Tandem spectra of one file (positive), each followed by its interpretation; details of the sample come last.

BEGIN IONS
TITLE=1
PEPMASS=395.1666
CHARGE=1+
275.1248 999 C14H20NaO4+
359.1455 986
395.1658 464 C18H28NaO8+ precursor
377.1557 275 C18H26NaO7+ (H2O lost)
125.0206 238 C4H6NaO3+
360.1490 126
276.1280 93
123.0437 69 C7H7O2+
241.1218 63 C16H17O2+
377.2298 56
327.1945 42
145.1010 39
378.1587 38
109.1010 38
359.2202 38
95.0489 29
187.1476 29
205.1584 28
309.1841 28
95.0854 26
376.1434 25
125.0958 25
341.2102 25
107.0853 25
213.1269 21
71.0490 20
133.1009 19
81.0698 18
119.0851 18
155.0700 17
281.1895 17
376.2104 17
127.1114 16
143.1062 16
121.1010 16
173.0953 16
END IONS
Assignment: Ion C18H28NaO8+, likely [M+Na]+ of C18H28O8; structure open. Retention 215 s.

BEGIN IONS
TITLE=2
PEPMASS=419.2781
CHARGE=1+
378.0496 999
401.2680 276 C25H37O4+ (H2O lost)
383.2571 256 C25H35O3+ (2 H2O lost)
97.0646 198 C6H9O+
249.1821 191
401.1926 179
95.0853 161 C7H11+
81.0697 134 C6H9+
93.0697 120 C7H9+
345.0157 118
177.0905 117 C11H13O2+
107.0853 115 C8H11+
121.1009 110
109.1009 104 C8H13+
362.1042 100
365.2464 92 C25H33O2+ (3 H2O lost)
133.1009 90 C10H13+
119.0853 89 C9H11+
193.0468 85
151.1114 82 C10H15O+
360.0391 81
111.0802 77 C7H11O+
377.0408 76
264.1651 73
159.1165 70 C12H15+
149.0957 68 C10H13O+
151.0750 67 C9H11O2+
123.0801 67 C8H11O+
145.1010 66 C11H13+
147.1165 65 C11H15+
336.0399 65
319.1892 64 C19H27O4+
261.1458 58
161.1321 56 C12H17+
109.0645 56 C7H9O+
402.2727 55
END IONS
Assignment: Ion formula C25H39O5+; adduct and structure open. Retention 217 s.

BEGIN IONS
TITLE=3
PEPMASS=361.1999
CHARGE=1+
343.1500 999
221.1530 855 C14H21O2+
325.1789 608 C21H25O3+ (2 H2O lost)
343.1895 567 C21H27O4+ (H2O lost)
203.1426 537 C14H19O+
361.2009 533 C21H29O5+ precursor
119.0853 374 C9H11+
123.0438 340 C7H7O2+
147.1164 327 C11H15+
307.1683 300 C21H23O2+ (3 H2O lost)
133.1009 270 C10H13+
95.0489 264 C6H7O+
107.0853 234 C8H11+
297.1839 217 C20H25O2+ (CH2O2 + H2O lost)
145.1009 209 C11H13+
185.1321 187 C14H17+
175.1478 172 C13H19+
141.0543 167 C7H9O3+
279.1736 167 C20H23O+ (CH6O4 lost)
344.1533 154
125.0958 148 C8H13O+
81.0697 118 C6H9+
134.0961 114
157.1008 113 C12H13+
95.0854 111 C7H11+
215.1424 108 C15H19O+
237.1275 100
241.1211 100 C16H17O2+
105.0696 100 C8H9+
109.1010 96 C8H13+
159.1164 94 C12H15+
173.0958 93 C12H13O+
201.1269 93 C14H17O+
93.0697 91 C7H9+
233.1525 89 C15H21O2+
131.0851 87 C10H11+
END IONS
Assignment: Ion C21H29O5+, likely [M+H]+ of C21H28O5; structure open. Retention 218 s.

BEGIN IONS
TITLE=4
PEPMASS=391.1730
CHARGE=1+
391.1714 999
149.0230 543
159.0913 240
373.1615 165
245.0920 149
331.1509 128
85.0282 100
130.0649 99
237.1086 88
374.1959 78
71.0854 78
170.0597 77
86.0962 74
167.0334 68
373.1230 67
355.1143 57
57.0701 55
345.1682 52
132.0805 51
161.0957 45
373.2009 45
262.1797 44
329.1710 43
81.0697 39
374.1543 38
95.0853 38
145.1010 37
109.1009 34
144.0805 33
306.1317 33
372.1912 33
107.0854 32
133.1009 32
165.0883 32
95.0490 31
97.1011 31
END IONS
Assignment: Formula candidates: C20H24N4NaO3+, score 0.09. Precursor loses H2O to 373.1615. Low-mass fragments fit 159.0913 C10H11N2+, 145.1010 C11H13+, 144.0805 C10H10N+, 133.1009 C10H13+, 132.0805 C9H10N+, 130.0649 C9H8N+, 109.1009 C8H13+, 107.0854 C8H11+, 97.1011 C7H13+, 95.0853 C7H11+, 95.0490 C6H7O+, 86.0962 C5H12N+, 85.0282 C4H5O2+, 81.0697 C6H9+, 71.0854 C5H11+, 57.0701 C4H9+. Often a marker: 159.0913 (tryptophan immonium), 130.0649 (indole methylene); isomers are possible. Retention 218 s.

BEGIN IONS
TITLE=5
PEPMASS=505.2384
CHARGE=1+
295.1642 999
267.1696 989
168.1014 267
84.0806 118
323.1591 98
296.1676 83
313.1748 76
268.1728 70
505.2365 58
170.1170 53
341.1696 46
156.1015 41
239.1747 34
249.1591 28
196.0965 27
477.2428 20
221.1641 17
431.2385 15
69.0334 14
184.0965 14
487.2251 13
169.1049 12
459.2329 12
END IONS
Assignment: Formula candidates: C22H37N2O11+, score 0.74; C23H41N2O6S2+, score 0.23. Top candidate: [M+H]+ of C22H36N2O11. Under C22H37N2O11+: fragments: 341.1696 C16H25N2O6+, 323.1591 C16H23N2O5+, 313.1748 C15H25N2O5+, 295.1642 C15H23N2O4+, 267.1696 C14H23N2O3+, 170.1170 C9H16NO2+, 168.1014 C9H14NO2+, 156.1015 C8H14NO2+, 84.0806 C5H10N+. Retention 219 s.

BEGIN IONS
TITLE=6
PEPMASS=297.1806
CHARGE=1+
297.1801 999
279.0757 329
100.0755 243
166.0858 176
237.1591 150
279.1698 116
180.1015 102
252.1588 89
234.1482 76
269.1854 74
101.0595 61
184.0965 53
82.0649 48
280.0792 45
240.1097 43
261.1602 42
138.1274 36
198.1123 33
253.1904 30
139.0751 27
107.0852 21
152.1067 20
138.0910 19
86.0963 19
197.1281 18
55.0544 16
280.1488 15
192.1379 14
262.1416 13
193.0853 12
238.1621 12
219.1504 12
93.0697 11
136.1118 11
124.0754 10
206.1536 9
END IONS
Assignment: Precursor loses H2O to 279.1698, CO to 269.1854, CH3NO to 252.1588, C2H4O2 to 237.1591. Low-mass fragments fit 152.1067 C9H14NO+, 139.0751 C8H11O2+, 138.1274 C9H16N+, 138.0910 C8H12NO+, 107.0852 C8H11+, 101.0595 C5H9O2+, 100.0755 C5H10NO+, 86.0963 C5H12N+, 82.0649 C5H8N+. Retention 219 s.

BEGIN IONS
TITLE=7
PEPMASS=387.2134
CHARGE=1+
387.2131 999 C21H32NaO5+ precursor
247.1663 455 C14H24NaO2+
229.1557 86 C14H22NaO+
335.1481 52
248.1697 46
163.0361 35 C7H8NaO3+
317.1379 32
95.0489 21 C6H7O+
299.1275 18
353.1588 15
221.0804 15
195.0650 12
271.1322 11
234.1233 10
93.0696 9
139.0732 9
192.0779 9
289.1432 9
167.0336 9
179.1066 8
161.0958 8
230.1593 8
149.0955 7
111.0440 7
369.2089 7
133.1012 6
177.1268 6
99.0439 6
241.1345 6
253.1208 6
257.1164 6
139.0385 6
167.0700 6
119.0853 5
173.0955 5
199.1111 5
END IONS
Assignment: Ion C21H32NaO5+, likely [M+Na]+ of C21H32O5; structure open. Retention 220 s.

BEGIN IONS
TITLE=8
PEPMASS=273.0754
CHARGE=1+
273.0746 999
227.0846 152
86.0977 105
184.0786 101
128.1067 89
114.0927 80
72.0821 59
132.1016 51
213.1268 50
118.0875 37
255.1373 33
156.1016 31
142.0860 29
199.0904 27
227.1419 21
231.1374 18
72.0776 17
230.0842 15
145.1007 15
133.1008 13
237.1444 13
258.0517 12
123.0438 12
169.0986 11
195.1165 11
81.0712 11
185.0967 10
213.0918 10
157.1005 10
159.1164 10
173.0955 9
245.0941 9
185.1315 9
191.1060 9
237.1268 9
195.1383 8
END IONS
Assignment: Low-mass fragments fit 156.1016 C8H14NO2+, 142.0860 C7H12NO2+, 132.1016 C6H14NO2+, 128.1067 C7H14NO+, 123.0438 C7H7O2+. Retention 220 s.

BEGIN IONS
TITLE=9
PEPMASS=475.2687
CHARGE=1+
439.2465 999 C27H35O5+ (2 H2O lost)
475.2718 420 C27H39O7+ precursor
421.2363 365 C27H33O4+ (3 H2O lost)
457.2583 354 C27H37O6+ (H2O lost)
260.1488 266
440.2502 195
325.1788 194 C21H25O3+
343.1891 126 C21H27O4+
403.2254 120 C27H31O3+ (H8O4 lost)
116.1068 108
123.1166 105 C9H15+
149.0958 98 C10H13O+
307.1684 92
378.0502 90
227.1423 89 C16H19O+
123.0802 80 C8H11O+
371.1844 80 C22H27O5+
85.0646 69 C5H9O+
458.2623 66
81.0697 65 C6H9+
434.1117 64
261.1512 63
422.2399 55
113.0595 51 C6H9O2+
245.1534 49 C16H21O2+
173.0956 47 C12H13O+
135.0800 47 C9H11O+
95.0852 42 C7H11+
95.0489 42 C6H7O+
97.0646 39
189.0905 39
385.2149 38
121.0643 36
115.0386 35
363.1933 35
161.0956 34
END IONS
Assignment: Tentative composition C27H39O7+. Retention 221 s.

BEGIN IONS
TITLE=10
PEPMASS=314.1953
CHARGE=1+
287.0696 999
139.0751 503 C8H11O2+
279.1587 385 C16H23O4+ (H2O + NH3 lost)
261.1481 288 C16H21O3+ (2 H2O + NH3 lost)
141.0544 273 C7H9O3+
278.1381 219
296.1485 176
58.0653 134
141.0906 133 C8H13O2+
143.1062 133 C8H15O2+
243.1374 131 C16H19O2+ (H9NO3 lost)
125.0958 121 C8H13O+
145.1009 120 C11H13+
121.0645 119 C8H9O+
233.1534 112 C15H21O2+ (CH7NO3 lost)
109.1010 112 C8H13+
95.0489 103 C6H7O+
297.1706 102
107.0853 99 C8H11+
93.0697 97 C7H9+
236.1278 96 C13H18NO3+ (C3H10O2 lost)
215.1426 94 C15H19O+ (CH9NO4 lost)
198.1123 94 C10H16NO3+
191.1062 92
81.0697 90 C6H9+
221.1164 89 C13H17O3+ (C3H11NO2 lost)
254.1380 87 C13H20NO4+ (C3H8O lost)
173.0959 86
154.0858 85 C8H12NO2+
86.0963 84
259.0749 84
219.1371 77 C14H19O2+ (C2H9NO3 lost)
197.1300 75
260.1277 68
95.0853 66 C7H11+
99.0439 64 C5H7O2+
END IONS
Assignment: Tentative composition C16H28NO5+. Retention 222 s.

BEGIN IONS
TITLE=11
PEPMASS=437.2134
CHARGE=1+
437.2114 999 C21H34NaO8+ precursor
419.2021 432 C21H32NaO7+ (H2O lost)
299.0694 152
316.0717 115
315.0645 69
287.0696 68
420.2050 63
401.1919 60
391.2081 46 C20H32NaO6+ (CH2O2 lost)
317.0779 30
300.0728 27
288.0746 16
134.0962 15
120.0804 13
375.2141 13
58.0658 12
317.1731 10
235.0571 9
383.1813 9
402.1942 9
86.0961 9
135.0998 9
392.2118 8
373.1978 8
253.0679 8
347.1829 7
143.0811 7
335.1831 7
263.1614 7
146.0596 6
418.1838 5
END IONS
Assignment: Tentative composition C21H34NaO8+. Another ion of the same compound would help confirm this. Retention 222 s.

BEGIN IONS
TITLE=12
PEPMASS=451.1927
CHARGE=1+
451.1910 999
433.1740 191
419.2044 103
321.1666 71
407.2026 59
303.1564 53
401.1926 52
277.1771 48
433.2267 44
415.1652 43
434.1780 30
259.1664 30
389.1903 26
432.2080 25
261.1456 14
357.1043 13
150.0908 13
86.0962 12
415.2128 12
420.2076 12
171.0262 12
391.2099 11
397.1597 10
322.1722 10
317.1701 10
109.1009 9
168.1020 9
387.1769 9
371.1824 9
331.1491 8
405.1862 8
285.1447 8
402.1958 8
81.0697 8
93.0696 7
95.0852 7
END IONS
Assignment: Tentative composition C21H32NaO9+. Retention 222 s.

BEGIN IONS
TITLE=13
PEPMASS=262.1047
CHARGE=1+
262.1044 999 C12H17NNaO4+ precursor
168.1016 277 C9H14NO2+ (C3H3NaO2 lost)
245.0442 210
141.0544 143 C7H9O3+
173.0958 138 C12H13O+ (H4NNaO3 lost)
243.1370 113
165.0907 109 C10H13O2+ (C2H4NNaO2 lost)
215.1424 104
133.1009 99 C10H13+
119.0853 98 C9H11+
107.0854 97 C8H11+
245.1521 97
219.0649 97
177.0907 95 C11H13O2+ (CH4NNaO2 lost)
145.1009 94 C11H13+
109.1010 94 C8H13+
147.1165 92 C11H15+
81.0697 85 C6H9+
157.1008 85
203.1064 82
121.1009 81
95.0489 79 C6H7O+
245.1173 74
95.0853 73 C7H11+
217.0856 70
105.0697 68 C8H9+
201.1271 67
93.0697 66 C7H9+
159.0795 66 C11H11O+
205.0856 64 C12H13O3+ (H4NNaO lost)
123.0801 64 C8H11O+
173.1322 62
159.1165 62
139.0752 61 C8H11O2+
227.1087 61
230.0785 59 C11H13NNaO3+ (CH4O lost)
END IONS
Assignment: Tentative composition C12H17NNaO4+. A better scan would help confirm this. Retention 222 s.
Candidates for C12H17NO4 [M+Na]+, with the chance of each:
  Dihydroisoflavipucine, Cc1cc2c(c(=O)[nH]1)OC(C(O)CC(C)C)O2, p=0.12
  other, p=0.88

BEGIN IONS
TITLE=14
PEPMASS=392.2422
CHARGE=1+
392.2431 999 C22H34NO5+ precursor
375.1400 405
149.0230 230 C8H5O3+
357.1298 227
85.0283 104 C4H5O2+
276.1951 64 C17H26NO2+
86.0962 56
161.1197 56 C11H15N+•
347.1844 48 C20H27O5+ (C2H7N lost)
109.1010 44 C8H13+
145.1010 44 C11H13+
107.0853 41 C8H11+
375.1794 41
153.0543 39 C8H9O3+
161.0959 38 C11H13O+
157.1010 37 C12H13+
357.1689 37
81.0697 37 C6H9+
133.1009 34 C10H13+
375.2174 34
119.0854 34 C9H11+
313.1406 33
95.0853 33 C7H11+
150.0263 33
325.1783 32 C21H25O3+ (CH9NO2 lost)
173.0959 29 C12H13O+
244.1689 29 C16H22NO+
71.0854 29 C5H11+
125.0958 29 C8H13O+
185.1319 29 C14H17+
343.1894 28 C21H27O4+ (CH7NO lost)
159.1164 28 C12H15+
147.1165 27 C11H15+
374.1993 27
123.0802 26 C8H11O+
95.0490 26 C6H7O+
END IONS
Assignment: Tentative composition C22H34NO5+. Retention 223 s.

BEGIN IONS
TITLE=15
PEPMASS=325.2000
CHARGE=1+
85.0646 999 C5H9O+
307.1913 889
271.1688 551 C18H23O2+ (3 H2O lost)
253.1581 547 C18H21O+ (H8O4 lost)
149.1322 498 C11H17+
289.1800 397 C18H25O3+ (2 H2O lost)
123.0438 283 C7H7O2+
141.0544 251 C7H9O3+
147.1165 230 C11H15+
95.0490 210 C6H7O+
167.1427 199 C11H19O+
93.0697 173 C7H9+
107.0853 167 C8H11+
308.1942 149
121.1009 144
161.0958 138 C11H13O+
81.0696 133 C6H9+
95.0854 124 C7H11+
235.1481 118 C18H19+ (H10O5 lost)
145.1009 113 C11H13+
119.0853 112 C9H11+
225.1632 112 C17H21+
276.9951 110
161.1321 108 C12H17+
97.0646 95 C6H9O+
133.1009 93 C10H13+
105.0698 92 C8H9+
211.1119 92 C15H15O+
111.0802 90 C7H11O+
289.1448 89
223.1307 82
159.1165 75 C12H15+
71.0490 75 C4H7O+
149.0961 75 C10H13O+
135.1166 72 C10H15+
125.0596 72 C7H9O2+
END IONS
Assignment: Ion C18H29O5+, likely [M+H]+ of C18H28O5; structure open. Retention 223 s.

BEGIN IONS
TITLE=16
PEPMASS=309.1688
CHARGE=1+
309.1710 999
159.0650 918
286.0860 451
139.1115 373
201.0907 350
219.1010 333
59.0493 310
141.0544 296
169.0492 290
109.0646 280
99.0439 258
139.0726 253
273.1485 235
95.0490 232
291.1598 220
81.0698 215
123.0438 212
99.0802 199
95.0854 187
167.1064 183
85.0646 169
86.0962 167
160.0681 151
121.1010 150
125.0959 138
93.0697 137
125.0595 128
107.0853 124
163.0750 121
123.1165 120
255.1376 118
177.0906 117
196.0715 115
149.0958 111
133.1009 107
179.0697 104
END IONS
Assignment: Precursor loses 2 H2O to 273.1485, 3 H2O to 255.1376. Low-mass fragments fit 169.0492 C8H9O4+, 167.1064 C10H15O2+, 159.0650 C7H11O4+, 149.0958 C10H13O+, 141.0544 C7H9O3+, 139.1115 C9H15O+, 133.1009 C10H13+, 125.0959 C8H13O+, 125.0595 C7H9O2+, 123.1165 C9H15+, 123.0438 C7H7O2+, 109.0646 C7H9O+, 107.0853 C8H11+, 99.0802 C6H11O+, 99.0439 C5H7O2+, 95.0854 C7H11+, 95.0490 C6H7O+, 93.0697 C7H9+, 86.0962 C5H12N+, 85.0646 C5H9O+, 81.0698 C6H9+, 59.0493 C3H7O+. Often a marker: 86.0962 (leucine or isoleucine immonium); isomers are possible. Retention 223 s.

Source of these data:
Source: Alternaria
Mass spectrometer: Q Exactive
Run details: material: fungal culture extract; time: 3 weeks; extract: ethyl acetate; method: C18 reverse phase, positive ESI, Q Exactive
Study: Chemical and Genetic Fungal Diversity
Accession: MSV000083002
